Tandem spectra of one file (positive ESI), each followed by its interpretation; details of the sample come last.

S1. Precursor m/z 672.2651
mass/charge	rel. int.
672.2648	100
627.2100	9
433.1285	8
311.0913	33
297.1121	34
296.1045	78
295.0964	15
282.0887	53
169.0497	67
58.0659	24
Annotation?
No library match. Candidate ion formulas, none certain: C34H42NO13+ (91% of fragment height). Precursor loses C2H7N to 627.2100. By mass alone: 58.0659 C3H8N+. RT = 1.9 min

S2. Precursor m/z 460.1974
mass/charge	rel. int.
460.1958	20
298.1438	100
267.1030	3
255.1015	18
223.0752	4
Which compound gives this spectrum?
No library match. Candidate ion formulas, none certain: C24H30NO8+ (72% of fragment height). Assuming C24H30NO8+: peaks explained: 298.1438 C18H20NO3+, 255.1015 C16H15O3+. Precursor loses C6H10O5 to 298.1438. RT = 2.3 min

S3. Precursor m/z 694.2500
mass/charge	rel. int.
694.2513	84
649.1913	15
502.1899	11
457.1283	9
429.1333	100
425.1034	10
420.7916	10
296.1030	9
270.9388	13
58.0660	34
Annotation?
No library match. Formula: undetermined. Precursor loses C2H7N to 649.1913. By mass alone: 58.0660 C3H8N+. RT = 3.7 min

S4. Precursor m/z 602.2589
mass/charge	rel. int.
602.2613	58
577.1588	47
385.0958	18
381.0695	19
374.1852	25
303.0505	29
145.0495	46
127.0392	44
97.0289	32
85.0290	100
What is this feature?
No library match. Formula: undetermined. By mass alone: 127.0392 C6H7O3+, 97.0289 C5H5O2+, 85.0290 C4H5O2+. RT = 4.1 min

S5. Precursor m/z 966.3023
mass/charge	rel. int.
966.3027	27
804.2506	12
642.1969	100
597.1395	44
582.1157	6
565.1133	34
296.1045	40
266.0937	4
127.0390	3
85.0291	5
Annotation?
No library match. Formula: undetermined. Precursor loses C6H10O5 to 804.2506, C12H20O10 to 642.1969. RT = 4.1 min

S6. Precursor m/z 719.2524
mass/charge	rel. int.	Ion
719.2524	100	precursor
492.1602	7	C22H29NaO11+•
459.1625	8	C22H28NaO9+
457.1486	6
445.1491	14
279.0850	8	C12H16NaO6+
266.0776	6
215.0470	4	C14H8NaO+
205.0474	49	C9H10NaO4+
157.9724	4
Best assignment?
Likely formula C33H44O16 ([M+Na]+, ion C33H44NaO16+). RT = 4.1 min.
Candidates for C33H44O16 [M+Na]+, with the chance of each: COc1cc(C(O)C(CO)Oc2c(OC)cc(C(O)C(CO)Oc3c(OC)cc(C(O)C(O)CO)cc3OC)cc2OC)cc(OC)c1O (in silico): 0.23 | none of these: 0.77

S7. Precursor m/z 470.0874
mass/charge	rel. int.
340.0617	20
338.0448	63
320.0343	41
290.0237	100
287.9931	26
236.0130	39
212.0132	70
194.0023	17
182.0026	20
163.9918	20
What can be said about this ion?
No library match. Formula: undetermined. Precursor loses C5H8O4 to 338.0448, C6H12O6 to 290.0237. RT = 4.1 min

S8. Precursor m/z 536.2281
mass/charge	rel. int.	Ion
536.2285	86	precursor
491.1709	5	C28H27O8+ loss of C2H7N
473.1608	6	C28H25O7+ loss of C2H9NO
461.1599	9	C27H25O7+ loss of C3H9NO
326.1391	14	C19H20NO4+
283.0963	4
281.0809	100	C17H13O4+
265.0856	7	C17H13O3+
253.0868	6	C16H13O3+
58.0660	22	C3H8N+
Annotation?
Best ion formula, uncertain: C30H34NO8+. RT = 4.2 min

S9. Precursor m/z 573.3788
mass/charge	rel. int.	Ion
553.2532	33
552.7529	100
552.2504	35
486.7313	25
469.3315	77	C30H45O4+
451.3209	71	C30H43O3+
433.3113	40
285.1849	41	C19H25O2+
245.1537	26	C16H21O2+
177.0549	65	C10H9O3+
Identity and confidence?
Best ion formula, uncertain: C34H53O7+. RT = 4.3 min

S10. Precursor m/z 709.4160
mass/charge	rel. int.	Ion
601.3742	32	C35H53O8+
499.3403	49	C31H47O5+
493.3327	16
481.3287	29
451.3233	26	C30H43O3+
439.3206	100	C29H43O3+
433.3103	26
421.3108	48	C29H41O2+
403.2994	21
201.1275	18	C14H17O+
Best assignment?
Likely formula C38H60O12 ([M+H]+, ion C38H61O12+). RT = 4.4 min

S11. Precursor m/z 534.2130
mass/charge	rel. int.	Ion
534.2126	100	precursor
519.1886	2
372.1346	15	C24H20O4+•
371.1319	6	C27H17NO+•
370.1284	6	C20H20NO6+
338.1387	59	C20H20NO4+
323.1153	7	C19H17NO4+•
Which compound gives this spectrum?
Best ion formula, uncertain: C30H32NO8+. RT = 4.5 min

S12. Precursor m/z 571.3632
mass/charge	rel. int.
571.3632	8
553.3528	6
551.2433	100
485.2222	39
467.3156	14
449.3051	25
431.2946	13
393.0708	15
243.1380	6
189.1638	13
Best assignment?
Composition C34H51O7+; not identified further. Much of the strong signal is not assigned to this ion. RT = 4.6 min

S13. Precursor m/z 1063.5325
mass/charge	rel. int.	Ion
485.3266	40	C30H45O5+
467.3161	78	C30H43O4+
449.3054	100	C30H41O3+
437.3056	21	C29H41O3+
431.2949	43	C30H39O2+
189.1637	30
163.0603	27	C6H11O5+
149.1327	31
145.0497	25	C6H9O4+
85.0290	21	C4H5O2+
What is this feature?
Likely formula C51H82O23 ([M+H]+, ion C51H83O23+). RT = 4.6 min

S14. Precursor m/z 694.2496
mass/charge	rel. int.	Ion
694.2493	100	precursor
532.1970	56
517.1726	2	C26H29O11+
322.1081	10	C19H16NO4+
294.1123	9	C18H16NO3+
What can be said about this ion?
Best ion formula, uncertain: C34H41NNaO13+. Another ion of the same compound would help confirm this. RT = 4.6 min

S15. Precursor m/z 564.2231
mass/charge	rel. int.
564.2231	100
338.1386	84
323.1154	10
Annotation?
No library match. Candidate ion formulas, none certain: C31H34NO9+ (100% of fragment height). Top candidate: [M+H]+ of C31H33NO9. RT = 4.6 min

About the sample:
Sample origin: Jeffersonia diphylla
Mass spectrometer: Orbitrap Fusion
This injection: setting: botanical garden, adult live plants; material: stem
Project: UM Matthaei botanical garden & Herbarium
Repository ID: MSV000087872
